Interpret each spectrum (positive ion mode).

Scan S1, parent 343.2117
major [>30%]: 203.143 / 205.122 / 221.154 [C14H21O2+] / 233.117 / 249.149 [C15H21O3+ (loss of C3H10O3)] / 251.128 / 261.185 [C17H25O2+ (loss of CH6O4)] / 267.159 [C15H23O4+ (loss of C3H8O2)] / 289.180 [C18H25O3+ (loss of 3 H2O)] / 307.190 [C18H27O4+ (loss of 2 H2O)]
ID: Tentative composition C18H31O6+. Confidence 0.81. Observed at 338 s.

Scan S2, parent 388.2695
major [>30%]: 114.091 / 115.095 / 307.190 [C18H27O4+ (loss of C2H11NO2)] / 325.201 [C18H29O5+ (loss of C2H9NO)]
moderate [5-30%]: 96.081 / 211.152 / 225.132 / 257.158 / 285.170 [C15H25O5+] / 289.180 [C18H25O3+ (loss of C2H13NO3)]
ID: Tentative composition C20H38NO6+. Confidence 0.64. Observed at 331 s.

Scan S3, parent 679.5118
major [>30%]: 210.149 [C12H20NO2+] / 679.512 [precursor]
moderate [5-30%]: 100.112 [C6H14N+] / 182.154 [C11H20NO+] / 209.165 [C12H21N2O+] / 226.192 [C12H24N3O+] / 326.281 [C18H36N3O2+] / 336.228 [C18H30N3O3+] / 661.503 [C36H65N6O5+ (loss of H2O)]
minor [<5%]: 139.087 [C7H11N2O+]
ID: Tentatively O=C1CCCCC(=O)NCCCCCCNC(=O)CCCCC(=O)NCCCCCCNC(=O)CCCCC(=O)NCCCCCCN1 or a related isomer (C36H66N6O6, [M+H]+). Likely class: Lactams. Confidence 0.51. Observed at 336 s.
Chance of each structure for C36H66N6O6 [M+H]+: O=C1CCCCC(=O)NCCCCCCNC(=O)CCCCC(=O)NCCCCCCNC(=O)CCCCC(=O)NCCCCCCN1: 0.35 | something else: 0.65

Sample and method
Source given for the study: environmental samples
Acquired on: Q Exactive
Setting: coral reef
Material: reef water dissolved organic matter
Data set: Moorea2021 Diel PearlJam Recharge
